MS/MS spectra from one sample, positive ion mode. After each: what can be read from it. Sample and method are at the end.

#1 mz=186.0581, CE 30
[93.0574,1%] C6H7N+•,[106.0651,6%] C7H8N+,
[168.0476,2%] C8H10NOS+,[186.0580,100%] C8H12NO2S+ (precursor)
Which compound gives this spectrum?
Tentative composition C8H12NO2S+. This spectrum alone may not be enough to confirm it. Estimated probability 0.82. Elutes at 7.5 min.

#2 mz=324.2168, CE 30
[80.9476,5%],[87.9604,3%],
[149.0235,100%] C8H5O3+,[205.0863,17%],
[218.1195,11%],[238.1665,4%],
[272.8835,4%]
Annotation?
C18H30NO4+; most likely C18H26O4 as [M+NH4]+. No structure assigned. Estimated probability 0.97. Elutes at 7.5 min.
Possible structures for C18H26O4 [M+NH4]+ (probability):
  1-O-butyl 2-O-hexyl benzene-1,2-dicarboxylate, CCCCCCOC(=O)c1ccccc1C(=O)OCCCC, p=0.12
  other, p=0.88

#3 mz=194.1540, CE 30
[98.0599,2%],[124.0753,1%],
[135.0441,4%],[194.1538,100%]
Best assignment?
Tentative composition C12H20NO+. Elutes at 7.5 min.

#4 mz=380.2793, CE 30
[85.1012,14%] C6H13+,[102.1277,100%] C6H16N+,
[213.1440,3%],[213.1686,4%]
Which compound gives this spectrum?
Tentative composition C22H38NO4+. Estimated probability 0.82. Elutes at 7.5 min.

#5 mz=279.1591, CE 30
[149.0233,100%] C8H5O3+,[205.0856,2%]
What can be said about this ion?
Tentatively Dibutyl phthalate, CCCCOC(=O)c1ccccc1C(=O)OCCCC or a related isomer (C16H22O4, [M+H]+). Likely class: Benzene and substituted derivatives. Estimated probability 0.61. Elutes at 7.5 min.
Possible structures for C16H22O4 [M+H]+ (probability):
  Dibutyl phthalate, CCCCOC(=O)c1ccccc1C(=O)OCCCC, p=0.44
  Diisobutyl phthalate, CC(C)COC(=O)c1ccccc1C(=O)OCC(C)C, p=0.06
  Octyl hydrogen phthalate, CCCCCCCCOC(=O)c1ccccc1C(=O)O, p=0.05
  other, p=0.45

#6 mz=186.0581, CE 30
[93.0572,1%] C6H7N+•,[106.0651,6%] C7H8N+,
[168.0476,2%] C8H10NOS+,[186.0580,100%] C8H12NO2S+ (precursor)
Which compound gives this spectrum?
Tentative composition C8H12NO2S+. This spectrum alone may not be enough to confirm it. Estimated probability 0.77. Elutes at 7.6 min.

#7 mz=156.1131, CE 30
[84.0808,14%] C5H10N+,[111.0916,100%] C6H11N2+,
[112.0757,5%] C6H10NO+,[156.1130,15%] C7H14N3O+ (precursor)
Which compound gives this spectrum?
C7H14N3O+; most likely C7H13N3O as [M+H]+. No structure assigned. Likely class: Carboxylic acids and derivatives. Estimated probability 0.71. Elutes at 7.6 min.

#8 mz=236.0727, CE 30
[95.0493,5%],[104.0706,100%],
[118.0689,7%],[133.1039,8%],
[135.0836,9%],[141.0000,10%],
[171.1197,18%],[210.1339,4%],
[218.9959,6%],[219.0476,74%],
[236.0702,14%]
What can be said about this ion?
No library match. No confident formula. Low-mass fragments fit 104.0706 C4H10NO2+, 95.0493 C6H7O+. Elutes at 7.6 min.

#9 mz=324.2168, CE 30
[80.9478,6%],[93.1248,3%],
[113.9893,3%],[149.0233,100%] C8H5O3+,
[203.9934,4%],[205.0861,15%],
[218.1158,6%]
Identity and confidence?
C18H30NO4+; most likely C18H26O4 as [M+NH4]+. No structure assigned. Likely class: Benzene and substituted derivatives. Estimated probability 0.97. Elutes at 7.6 min.
Possible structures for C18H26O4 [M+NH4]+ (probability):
  1-O-butyl 2-O-hexyl benzene-1,2-dicarboxylate, CCCCCCOC(=O)c1ccccc1C(=O)OCCCC, p=0.12
  other, p=0.88

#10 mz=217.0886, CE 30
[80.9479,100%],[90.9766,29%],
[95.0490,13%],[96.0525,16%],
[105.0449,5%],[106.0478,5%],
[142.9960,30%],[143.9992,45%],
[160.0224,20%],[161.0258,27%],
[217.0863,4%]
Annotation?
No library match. No confident formula. Low-mass fragments fit 95.0490 C6H7O+. The spectrum may be mixed. Elutes at 7.6 min.

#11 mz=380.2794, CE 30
[80.9477,3%],[85.1012,13%] C6H13+,
[102.1277,100%] C6H16N+,[213.1618,6%]
Identity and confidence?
Tentative composition C22H38NO4+. Estimated probability 0.82. Elutes at 7.6 min.

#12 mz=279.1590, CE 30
[149.0233,100%] C8H5O3+,[205.0854,2%]
Best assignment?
C16H23O4+; most likely C16H22O4 as [M+H]+. No structure assigned. Likely class: Benzene and substituted derivatives. Estimated probability 0.77. Elutes at 7.6 min.
Possible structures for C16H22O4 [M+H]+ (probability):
  Dibutyl phthalate, CCCCOC(=O)c1ccccc1C(=O)OCCCC, p=0.44
  Diisobutyl phthalate, CC(C)COC(=O)c1ccccc1C(=O)OCC(C)C, p=0.10
  Octyl hydrogen phthalate, CCCCCCCCOC(=O)c1ccccc1C(=O)O, p=0.07
  other, p=0.39

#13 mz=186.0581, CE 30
[93.0571,1%] C6H7N+•,[106.0651,6%] C7H8N+,
[168.0474,2%] C8H10NOS+,[186.0580,100%] C8H12NO2S+ (precursor)
Which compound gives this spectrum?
Tentative composition C8H12NO2S+. This spectrum alone may not be enough to confirm it. Estimated probability 0.82. Elutes at 7.6 min.

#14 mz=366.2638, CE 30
[71.0854,6%] C5H11+,[80.9478,3%],
[88.1121,100%] C5H14N+
Identity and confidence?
Tentative composition C21H36NO4+. Estimated probability 0.74. Elutes at 7.6 min.

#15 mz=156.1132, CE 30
[84.0808,14%] C5H10N+,[111.0916,100%] C6H11N2+,
[112.0756,5%] C6H10NO+,[156.1131,15%] C7H14N3O+ (precursor)
What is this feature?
C7H14N3O+; most likely C7H13N3O as [M+H]+. No structure assigned. Likely class: Carboxylic acids and derivatives. Estimated probability 0.71. Elutes at 7.6 min.

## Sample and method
Organism: Homo sapiens
MS platform: Thermo Q Exactive HF hybrid Orbitrap
Study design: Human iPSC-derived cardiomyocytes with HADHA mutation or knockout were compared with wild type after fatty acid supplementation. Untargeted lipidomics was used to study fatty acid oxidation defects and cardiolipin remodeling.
Method: reversed phase C18, positive mode
Material: iPSC-derived cardiomyocytes
Time: 6 days
Treatment: fatty acid supplementation
Genotype: HADHA knockout
Mass range: lowmz
Study: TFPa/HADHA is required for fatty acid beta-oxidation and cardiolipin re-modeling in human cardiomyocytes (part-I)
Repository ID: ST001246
